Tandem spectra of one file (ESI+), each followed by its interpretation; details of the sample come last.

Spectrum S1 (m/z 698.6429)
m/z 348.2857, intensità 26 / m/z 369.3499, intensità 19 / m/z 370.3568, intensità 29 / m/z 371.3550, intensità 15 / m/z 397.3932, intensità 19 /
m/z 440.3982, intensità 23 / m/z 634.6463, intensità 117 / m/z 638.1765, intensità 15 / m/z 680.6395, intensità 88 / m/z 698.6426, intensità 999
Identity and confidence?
Ion formula probably C46H84NO3+. A better scan would help confirm this. Eluted at 539 s.

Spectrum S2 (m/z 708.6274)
m/z 243.2095, intensità 66 / m/z 273.2607, intensità 66 / m/z 301.3073, intensità 43 / m/z 305.2477, intensità 46 (C20H33O2+) / m/z 369.3507, intensità 911 (C27H45+) /
m/z 387.3558, intensità 48 / m/z 673.5647, intensità 90 / m/z 673.5991, intensità 219 / m/z 708.6263, intensità 999 (precursor)
Annotation?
[M+NH4]+ of C47H78O3; a weak lead is CCCc1oc(CCCCCCCCCCC(=O)OC2CCC3(C)C(=CCC4C3CCC3(C)C(C(C)CCCC(C)C)CCC43)C2)c(C)c1C or something close to it. Likely class: Steroids and steroid derivatives. A better scan would help confirm this. (p = 0.51). Eluted at 588 s.

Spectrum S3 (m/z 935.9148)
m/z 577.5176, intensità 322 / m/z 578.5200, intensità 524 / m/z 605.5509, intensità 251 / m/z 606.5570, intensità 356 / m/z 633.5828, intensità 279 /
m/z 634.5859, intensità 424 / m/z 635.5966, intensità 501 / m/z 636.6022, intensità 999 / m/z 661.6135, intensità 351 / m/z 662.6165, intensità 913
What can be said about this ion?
Ion formula probably C59H119N2O5+. This ion alone may not settle the call. Eluted at 677 s.

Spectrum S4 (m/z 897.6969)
m/z 595.4735, intensità 8 / m/z 597.4923, intensità 8 (C39H65O4+) / m/z 599.5062, intensità 71 (C39H67O4+) / m/z 600.5065, intensità 135 / m/z 602.5219, intensità 19 /
m/z 603.5258, intensità 16 / m/z 645.4957, intensità 10 / m/z 880.7445, intensità 54 / m/z 894.8485, intensità 10 / m/z 897.6957, intensità 999 (precursor)
Which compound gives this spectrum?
Ion formula probably C57H94NaO6+. Eluted at 586 s.

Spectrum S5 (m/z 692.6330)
m/z 135.1167, intensità 81 (C10H15+) / m/z 287.2371, intensità 100 (C20H31O+) / m/z 305.2483, intensità 622 (C20H33O2+) / m/z 369.3523, intensità 87 (C27H45+) / m/z 370.3593, intensità 133 (C27H46+•) /
m/z 371.3678, intensità 516 (C27H47+) / m/z 395.3670, intensità 477 (C29H47+) / m/z 397.3808, intensità 985 / m/z 675.6056, intensità 594 (C47H79O2+ loss of NH3) / m/z 692.6336, intensità 999 (precursor)
Identity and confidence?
Likely formula C47H78O2 ([M+NH4]+, ion C47H82NO2+). Likely class: Steroids and steroid derivatives. (p = 0.96). Eluted at 642 s.
Possible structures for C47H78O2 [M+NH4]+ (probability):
- CCCCCC=CCC=CCC=CCC=CCCCC(=O)OC1CCC2(C)C(CCC3C2CCC2(C)C(C(C)CCCC(C)C)CCC32)C1: 0.44
- CCCCCC=CCC=CCC=CCC=CCCCC(=O)OC1CCCC2CCC3C4CCC(C(C)CCCC(C)C)C4(C)CCC3C21C: 0.04
- CCCCCC=CCC=CCC=CCC=CCCCC(=O)OCC(C)CCCC(C)C1CCC2C3CCC4CCCCC4(C)C3CCC12C: 0.04
- none of these: 0.48

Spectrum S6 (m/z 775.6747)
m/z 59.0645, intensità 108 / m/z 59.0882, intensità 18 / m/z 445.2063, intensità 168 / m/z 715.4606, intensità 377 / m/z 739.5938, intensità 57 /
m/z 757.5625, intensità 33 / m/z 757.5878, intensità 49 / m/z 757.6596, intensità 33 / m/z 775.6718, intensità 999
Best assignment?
Ion formula probably C44H92N2O6P+. A better scan would help confirm this. Eluted at 572 s.

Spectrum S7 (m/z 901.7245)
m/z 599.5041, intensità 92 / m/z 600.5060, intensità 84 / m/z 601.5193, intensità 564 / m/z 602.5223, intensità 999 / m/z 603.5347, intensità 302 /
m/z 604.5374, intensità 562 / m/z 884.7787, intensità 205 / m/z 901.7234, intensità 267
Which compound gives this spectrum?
Ion formula probably C57H98NaO6+. Eluted at 545 s.

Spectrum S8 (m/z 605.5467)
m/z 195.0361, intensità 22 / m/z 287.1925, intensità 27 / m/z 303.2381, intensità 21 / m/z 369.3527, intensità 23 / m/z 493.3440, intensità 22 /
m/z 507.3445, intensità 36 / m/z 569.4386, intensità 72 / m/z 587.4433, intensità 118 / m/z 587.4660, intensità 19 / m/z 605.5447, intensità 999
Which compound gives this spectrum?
No confident formula. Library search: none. Eluted at 551 s.

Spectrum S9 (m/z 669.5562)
m/z 252.2672, intensità 157 / m/z 264.2681, intensità 999 (C18H34N+) / m/z 282.2771, intensità 149 / m/z 669.5576, intensità 472 (precursor)
Annotation?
Ion formula probably C42H73N2O4+. (p = 0.60). Eluted at 632 s.
Possible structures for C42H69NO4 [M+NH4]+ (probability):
- CCC=CCC=CCC=CCC=CCC=CCC=CCCC(=O)OCC(NC(C)=O)C(O)C=CCCCCCCCCCCCCC: 0.12
- none of these: 0.88

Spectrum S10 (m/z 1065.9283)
m/z 184.0741, intensità 149 (C5H15NO4P+) / m/z 781.6636, intensità 13 / m/z 783.6647, intensità 28 (C47H92O6P+) / m/z 783.6915, intensità 7 / m/z 877.7143, intensità 16 /
m/z 901.7259, intensità 11 / m/z 1005.7025, intensità 8 / m/z 1005.7774, intensità 10 / m/z 1047.9293, intensità 24 / m/z 1065.9283, intensità 999 (precursor)
Annotation?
Likely the lipid PC O-56:4 (C64H122NO7P, [M+NH4]+). (p = 0.73). Eluted at 613 s.

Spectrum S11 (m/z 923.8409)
m/z 575.5036, intensità 570 / m/z 576.5075, intensità 851 / m/z 601.5193, intensità 572 / m/z 602.5229, intensità 999 / m/z 623.5030, intensità 149 /
m/z 624.5066, intensità 319 / m/z 625.5197, intensità 204 (C39H70NaO4+) / m/z 626.5234, intensità 410 (C39H71NaO4+•) / m/z 650.5228, intensità 283 / m/z 906.7635, intensità 578
Identity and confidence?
Ion formula probably C59H112NaO5+. Eluted at 615 s.

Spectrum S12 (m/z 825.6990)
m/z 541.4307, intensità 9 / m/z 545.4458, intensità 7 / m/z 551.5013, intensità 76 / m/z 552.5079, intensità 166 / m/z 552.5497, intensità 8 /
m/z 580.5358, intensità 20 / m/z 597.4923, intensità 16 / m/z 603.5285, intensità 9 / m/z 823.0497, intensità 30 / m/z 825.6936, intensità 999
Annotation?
Ion formula probably C53H93O6+. Eluted at 676 s.

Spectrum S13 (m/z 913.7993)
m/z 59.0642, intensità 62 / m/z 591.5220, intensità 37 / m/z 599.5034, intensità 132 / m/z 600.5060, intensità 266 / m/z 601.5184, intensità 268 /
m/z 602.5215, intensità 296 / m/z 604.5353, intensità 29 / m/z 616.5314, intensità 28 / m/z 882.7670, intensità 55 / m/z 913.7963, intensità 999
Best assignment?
Ion formula probably C58H106NO6+. The selected precursor is its M+1 isotope peak. Eluted at 617 s.

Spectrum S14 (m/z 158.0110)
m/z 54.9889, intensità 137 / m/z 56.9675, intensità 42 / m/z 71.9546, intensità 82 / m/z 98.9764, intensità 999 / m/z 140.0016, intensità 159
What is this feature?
Reads as inorganic or metal-containing ion. (p = 0.80). Eluted at 794 s.

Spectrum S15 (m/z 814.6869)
m/z 184.0730, intensità 32 (C9H12O4+•) / m/z 197.0810, intensità 106 (C10H13O4+) / m/z 198.0841, intensità 32 / m/z 517.4258, intensità 122 (C33H57O4+) / m/z 519.4417, intensità 119 (C33H59O4+) /
m/z 597.4880, intensità 66 (C39H65O4+) / m/z 599.5051, intensità 92 (C39H67O4+) / m/z 795.6270, intensità 16 / m/z 797.6442, intensità 190 / m/z 814.6888, intensità 999 (precursor)
What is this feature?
Ion formula probably C51H92NO6+. Likely class: Glycerolipids. A better scan would help confirm this. (p = 0.88). Eluted at 569 s.

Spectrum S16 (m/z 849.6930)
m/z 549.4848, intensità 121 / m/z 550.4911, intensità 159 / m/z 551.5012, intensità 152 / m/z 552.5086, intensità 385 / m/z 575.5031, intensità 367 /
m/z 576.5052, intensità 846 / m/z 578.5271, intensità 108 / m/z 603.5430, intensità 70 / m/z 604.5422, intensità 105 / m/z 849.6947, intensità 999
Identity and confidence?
The ion is C53H94NaO6+. This ion alone may not settle the call. Eluted at 546 s.

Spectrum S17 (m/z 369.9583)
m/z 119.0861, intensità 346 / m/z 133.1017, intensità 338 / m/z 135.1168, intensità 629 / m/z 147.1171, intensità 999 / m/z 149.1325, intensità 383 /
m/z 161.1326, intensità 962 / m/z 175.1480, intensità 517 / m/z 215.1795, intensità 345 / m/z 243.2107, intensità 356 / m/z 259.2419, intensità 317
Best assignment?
By mass alone: 161.1326 C12H17+, 149.1325 C11H17+, 147.1171 C11H15+, 135.1168 C10H15+, 133.1017 C10H13+, 119.0861 C9H11+. No confident formula. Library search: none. Eluted at 631 s.

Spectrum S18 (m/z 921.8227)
m/z 575.5040, intensità 142 / m/z 576.5073, intensità 220 / m/z 599.5043, intensità 580 / m/z 600.5078, intensità 999 / m/z 622.4924, intensità 185 /
m/z 623.5032, intensità 143 (C39H68NaO4+) / m/z 624.5082, intensità 278 (C39H69NaO4+•) / m/z 625.5197, intensità 195 (C39H70NaO4+) / m/z 626.5234, intensità 413 (C39H71NaO4+•) / m/z 904.7498, intensità 547
Best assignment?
Ion formula probably C59H110NaO5+. Eluted at 604 s.

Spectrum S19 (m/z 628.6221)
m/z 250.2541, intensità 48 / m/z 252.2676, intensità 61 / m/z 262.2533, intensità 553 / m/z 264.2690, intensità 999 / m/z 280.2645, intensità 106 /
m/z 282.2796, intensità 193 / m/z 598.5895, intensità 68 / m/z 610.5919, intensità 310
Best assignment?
Candidate ion formulas, none certain: C39H82NO4+ (100% of fragment height). The first would be C39H78O4 as [M+NH4]+. Under C39H82NO4+: peaks explained: 282.2796 C18H36NO+, 280.2645 C18H34NO+, 264.2690 C18H34N+, 262.2533 C18H32N+, 252.2676 C17H34N+, 250.2541 C17H32N+. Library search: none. Eluted at 606 s.

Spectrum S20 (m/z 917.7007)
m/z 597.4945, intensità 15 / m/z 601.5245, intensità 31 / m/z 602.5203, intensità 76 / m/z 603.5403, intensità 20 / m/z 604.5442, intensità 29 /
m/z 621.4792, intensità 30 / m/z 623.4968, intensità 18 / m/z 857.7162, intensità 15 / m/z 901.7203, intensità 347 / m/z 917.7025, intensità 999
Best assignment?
Ion formula probably C57H98KO6+. Eluted at 607 s.

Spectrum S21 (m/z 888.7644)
m/z 573.4893, intensità 120 (C37H65O4+) / m/z 575.5048, intensità 281 (C37H67O4+) / m/z 589.5168, intensità 316 (C38H69O4+) / m/z 591.5165, intensità 200 / m/z 591.5400, intensità 113 /
m/z 597.4895, intensità 317 / m/z 601.5113, intensità 313 (C38H67NO4+•) / m/z 603.5377, intensità 115 (C39H71O4+) / m/z 853.7246, intensità 999 (C55H97O6+ loss of H2O + NH3) / m/z 871.7442, intensità 116 (C55H99O7+ loss of NH3)
What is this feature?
Ion formula probably C55H102NO7+. Likely class: Glycerolipids. (p = 0.68). Eluted at 546 s.

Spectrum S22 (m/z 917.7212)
m/z 277.2166, intensità 7 (C18H29O2+) / m/z 613.4830, intensità 32 / m/z 623.5023, intensità 14 / m/z 637.4836, intensità 24 / m/z 723.5275, intensità 11 /
m/z 815.6628, intensità 10 / m/z 822.4709, intensità 7 / m/z 832.5848, intensità 22 / m/z 857.5494, intensità 9 / m/z 917.7183, intensità 999 (precursor)
What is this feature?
Ion formula probably C57H98NaO7+. Eluted at 535 s.

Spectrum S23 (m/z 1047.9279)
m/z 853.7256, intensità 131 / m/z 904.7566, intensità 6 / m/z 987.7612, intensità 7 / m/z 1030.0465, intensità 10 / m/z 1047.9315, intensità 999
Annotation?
Ion formula probably C67H124NaO6+. Eluted at 714 s.

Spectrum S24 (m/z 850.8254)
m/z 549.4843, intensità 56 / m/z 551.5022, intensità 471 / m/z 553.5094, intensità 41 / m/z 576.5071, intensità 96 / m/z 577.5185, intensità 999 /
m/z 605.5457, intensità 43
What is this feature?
Ion formula probably C54H108NO5+. Eluted at 574 s.

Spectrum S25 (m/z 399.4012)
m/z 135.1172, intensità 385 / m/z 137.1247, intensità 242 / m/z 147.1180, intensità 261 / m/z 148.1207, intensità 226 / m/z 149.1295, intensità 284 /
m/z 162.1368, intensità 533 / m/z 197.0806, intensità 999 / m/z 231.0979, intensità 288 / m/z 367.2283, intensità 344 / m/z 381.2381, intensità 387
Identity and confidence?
By mass alone: 147.1180 C11H15+, 135.1172 C10H15+. No confident formula. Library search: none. Eluted at 568 s.

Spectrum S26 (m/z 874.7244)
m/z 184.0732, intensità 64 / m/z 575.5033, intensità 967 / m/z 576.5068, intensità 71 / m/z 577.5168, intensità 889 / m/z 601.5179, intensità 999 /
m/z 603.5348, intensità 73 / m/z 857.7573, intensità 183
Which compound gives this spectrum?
No confident formula. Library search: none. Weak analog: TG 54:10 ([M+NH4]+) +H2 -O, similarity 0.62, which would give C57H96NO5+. Eluted at 549 s.

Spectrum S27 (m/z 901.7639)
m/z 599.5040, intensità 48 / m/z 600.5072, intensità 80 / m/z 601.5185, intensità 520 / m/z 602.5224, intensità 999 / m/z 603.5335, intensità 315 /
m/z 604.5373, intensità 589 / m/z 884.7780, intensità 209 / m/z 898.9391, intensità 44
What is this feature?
Ion formula probably C55H106KO6+. This ion alone may not settle the call. Eluted at 751 s.

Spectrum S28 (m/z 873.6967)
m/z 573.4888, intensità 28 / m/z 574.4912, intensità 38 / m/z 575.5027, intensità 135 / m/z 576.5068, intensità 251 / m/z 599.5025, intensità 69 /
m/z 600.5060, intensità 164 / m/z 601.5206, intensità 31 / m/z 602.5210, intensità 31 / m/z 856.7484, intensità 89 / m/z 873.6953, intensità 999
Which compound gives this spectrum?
Ion formula probably C55H94NaO6+. Eluted at 596 s.

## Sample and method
Organism listed for the study: Homo sapiens/Rattus norvegicus
Study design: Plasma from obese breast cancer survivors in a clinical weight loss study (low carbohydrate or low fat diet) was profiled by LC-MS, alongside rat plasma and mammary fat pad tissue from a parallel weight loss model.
Sample: method: QTOF positive mode
Dataset: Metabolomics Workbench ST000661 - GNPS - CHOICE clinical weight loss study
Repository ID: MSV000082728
